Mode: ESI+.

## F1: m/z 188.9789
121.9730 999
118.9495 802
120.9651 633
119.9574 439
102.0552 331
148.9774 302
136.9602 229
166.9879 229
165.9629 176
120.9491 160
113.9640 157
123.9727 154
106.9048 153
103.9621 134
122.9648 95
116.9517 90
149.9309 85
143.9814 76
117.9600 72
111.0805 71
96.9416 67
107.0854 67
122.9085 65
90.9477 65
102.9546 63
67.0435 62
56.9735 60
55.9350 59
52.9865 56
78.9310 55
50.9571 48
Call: Likely inorganic or metal-containing ion. (p = 0.80). It comes off at 297 s.

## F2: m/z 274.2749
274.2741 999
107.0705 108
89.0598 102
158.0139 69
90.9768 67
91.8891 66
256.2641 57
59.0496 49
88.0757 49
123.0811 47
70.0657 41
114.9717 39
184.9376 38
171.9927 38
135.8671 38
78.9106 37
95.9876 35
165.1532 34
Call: Best ion formula, uncertain: C16H36NO2+. This scan alone may not settle the call. It comes off at 358 s.

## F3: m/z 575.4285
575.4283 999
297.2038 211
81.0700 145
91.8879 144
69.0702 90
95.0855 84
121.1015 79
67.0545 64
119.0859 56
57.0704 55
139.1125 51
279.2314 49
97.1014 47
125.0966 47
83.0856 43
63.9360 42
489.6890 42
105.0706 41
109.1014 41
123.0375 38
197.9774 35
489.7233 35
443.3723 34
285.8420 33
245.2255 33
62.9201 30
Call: By mass alone: 139.1125 C9H15O+, 125.0966 C8H13O+, 121.1015 C9H13+, 119.0859 C9H11+, 109.1014 C8H13+, 97.1014 C7H13+, 95.0855 C7H11+, 83.0856 C6H11+, 81.0700 C6H9+, 69.0702 C5H9+, 67.0545 C5H7+, 57.0704 C4H9+. It comes off at 441 s.

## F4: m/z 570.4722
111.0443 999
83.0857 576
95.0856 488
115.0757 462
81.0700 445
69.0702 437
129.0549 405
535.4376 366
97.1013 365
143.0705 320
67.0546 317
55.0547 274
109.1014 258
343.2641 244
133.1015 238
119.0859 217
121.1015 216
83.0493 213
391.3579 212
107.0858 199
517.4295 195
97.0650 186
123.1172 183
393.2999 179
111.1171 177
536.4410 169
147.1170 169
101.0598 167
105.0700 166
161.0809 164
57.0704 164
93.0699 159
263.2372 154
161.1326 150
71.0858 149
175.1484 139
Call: Ranked ion formulas (unconfirmed): C33H64NO6+ 0.67. If right, neutral C33H60O6, [M+NH4]+. Assuming C33H64NO6+: main product ions: 535.4376 C33H59O5+, 391.3579 C26H47O2+, 263.2372 C18H31O+, 175.1484 C13H19+, 161.1326 C12H17+, 161.0809 C7H13O4+, 147.1170 C11H15+, 143.0705 C7H11O3+, 133.1015 C10H13+, 129.0549 C6H9O3+, 123.1172 C9H15+, 121.1015 C9H13+, 119.0859 C9H11+, 115.0757 C6H11O2+, 111.1171 C8H15+, 111.0443 C6H7O2+, 109.1014 C8H13+, 107.0858 C8H11+, 105.0700 C8H9+, 101.0598 C5H9O2+, 97.1013 C7H13+, 97.0650 C6H9O+, 95.0856 C7H11+, 93.0699 C7H9+, 83.0857 C6H11+, 83.0493 C5H7O+, 81.0700 C6H9+, 71.0858 C5H11+, 69.0702 C5H9+, 67.0546 C5H7+, 57.0704 C4H9+, 55.0547 C4H7+. It comes off at 442 s.

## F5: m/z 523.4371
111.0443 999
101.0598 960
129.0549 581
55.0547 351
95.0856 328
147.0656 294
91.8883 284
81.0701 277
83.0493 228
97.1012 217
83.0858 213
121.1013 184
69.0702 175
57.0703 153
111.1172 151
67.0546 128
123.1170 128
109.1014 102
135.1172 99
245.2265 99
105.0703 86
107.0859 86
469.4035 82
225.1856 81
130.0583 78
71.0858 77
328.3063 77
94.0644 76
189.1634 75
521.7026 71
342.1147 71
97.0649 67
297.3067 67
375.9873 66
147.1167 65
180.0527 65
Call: Ranked ion formulas (unconfirmed): C32H59O5+ 0.60. Assuming C32H59O5+: fragment formulas: 469.4035 C32H53O2+, 245.2265 C18H29+, 225.1856 C14H25O2+, 189.1634 C14H21+, 147.1167 C11H15+, 147.0656 C6H11O4+, 135.1172 C10H15+, 129.0549 C6H9O3+, 123.1170 C9H15+, 121.1013 C9H13+, 111.1172 C8H15+, 111.0443 C6H7O2+, 109.1014 C8H13+, 107.0859 C8H11+, 105.0703 C8H9+, 101.0598 C5H9O2+, 97.1012 C7H13+, 97.0649 C6H9O+, 95.0856 C7H11+, 83.0858 C6H11+, 83.0493 C5H7O+, 81.0701 C6H9+, 71.0858 C5H11+, 69.0702 C5H9+, 67.0546 C5H7+, 57.0703 C4H9+, 55.0547 C4H7+. It comes off at 450 s.

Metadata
Source: Homo sapiens
Mass spectrometer: Q Exactive
Study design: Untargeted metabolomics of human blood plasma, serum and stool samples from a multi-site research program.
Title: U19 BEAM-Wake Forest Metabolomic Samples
Keywords: Serum, Plasma, Fecal
